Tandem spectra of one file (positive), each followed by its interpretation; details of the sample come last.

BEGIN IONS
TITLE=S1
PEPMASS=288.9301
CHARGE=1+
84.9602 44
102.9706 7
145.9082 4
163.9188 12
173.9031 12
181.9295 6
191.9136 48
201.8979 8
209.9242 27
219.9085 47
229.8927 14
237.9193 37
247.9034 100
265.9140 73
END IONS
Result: Likely inorganic or metal-containing ion. Estimated probability 0.80. Retention time: 0.8 min.

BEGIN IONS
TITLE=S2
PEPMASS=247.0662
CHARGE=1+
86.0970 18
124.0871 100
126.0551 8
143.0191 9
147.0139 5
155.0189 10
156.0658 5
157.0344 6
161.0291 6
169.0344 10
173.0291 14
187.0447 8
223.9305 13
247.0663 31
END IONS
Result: Unknown. Retention time: 1.2 min.

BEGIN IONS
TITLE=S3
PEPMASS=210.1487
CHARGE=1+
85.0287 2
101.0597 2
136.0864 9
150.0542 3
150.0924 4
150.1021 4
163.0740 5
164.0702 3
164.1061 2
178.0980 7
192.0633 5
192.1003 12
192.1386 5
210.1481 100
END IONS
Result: Ion formula probably C12H20NO2+. This ion alone may not settle the call. Retention time: 2.4 min.

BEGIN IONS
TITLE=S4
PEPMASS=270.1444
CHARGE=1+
84.0813 7 C5H10N+
103.0392 10 C4H7O3+
109.0650 6 C7H9O+
124.0869 8 C6H10N3+
179.0818 9 C9H11N2O2+ (loss of C3H9NO2)
211.1445 8 C11H19N2O2+ (loss of CHNO2)
213.0660 8
225.1242 14 C11H17N2O3+ (loss of CH3NO)
238.1190 9 C11H16N3O3+ (loss of CH4O)
252.1328 14
252.1603 15
253.1173 11
253.1547 10
270.1441 100 precursor
END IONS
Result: Ion formula probably C12H20N3O4+. Estimated probability 0.66. Retention time: 2.6 min.

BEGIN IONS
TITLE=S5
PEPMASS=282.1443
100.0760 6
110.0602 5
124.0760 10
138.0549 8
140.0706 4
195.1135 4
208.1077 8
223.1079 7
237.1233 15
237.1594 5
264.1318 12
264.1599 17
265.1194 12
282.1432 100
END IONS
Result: Mass differences fit CH3NO to 237.1233. By mass alone: 140.0706 C7H10NO2+, 138.0549 C7H8NO2+, 124.0760 C7H10NO+, 110.0602 C6H8NO+, 100.0760 C5H10NO+. Retention time: 2.8 min.

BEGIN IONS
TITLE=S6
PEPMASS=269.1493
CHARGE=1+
124.0761 7 C7H10NO+
135.0806 5
145.1012 5
152.0707 19 C8H10NO2+
163.0752 5 C10H11O2+
173.0963 5
191.1063 5 C12H15O2+ (loss of CH6N2O2)
209.1287 4 C11H17N2O2+ (loss of C2H4O2)
233.1180 5
237.0025 6
237.1230 7 C12H17N2O3+ (loss of CH4O)
251.1015 5
251.1408 16
269.1505 100 precursor
END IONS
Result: Ion formula probably C13H21N2O4+. Estimated probability 0.54. Retention time: 3.0 min.

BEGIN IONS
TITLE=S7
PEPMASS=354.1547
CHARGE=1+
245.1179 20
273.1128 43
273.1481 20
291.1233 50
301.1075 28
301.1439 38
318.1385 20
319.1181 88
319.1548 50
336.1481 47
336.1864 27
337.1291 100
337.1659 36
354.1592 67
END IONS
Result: Mass differences fit NH3 to 337.1291, H2O + NH3 to 319.1181. Retention time: 4.5 min.

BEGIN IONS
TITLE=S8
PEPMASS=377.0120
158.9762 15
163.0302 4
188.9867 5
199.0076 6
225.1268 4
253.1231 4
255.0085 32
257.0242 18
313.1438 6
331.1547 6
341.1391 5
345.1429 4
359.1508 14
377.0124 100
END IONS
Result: Candidate ion formulas, none certain: C14H15Cl2N2O4S+, score 0.09. Retention time: 5.3 min.

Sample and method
Source given for the study: environmental samples
Mass spectrometer: Q Exactive
Preparation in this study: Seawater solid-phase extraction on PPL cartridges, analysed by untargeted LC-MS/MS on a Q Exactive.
Material: coastal sea water DOM
Extract: PPL solid-phase extraction
Title: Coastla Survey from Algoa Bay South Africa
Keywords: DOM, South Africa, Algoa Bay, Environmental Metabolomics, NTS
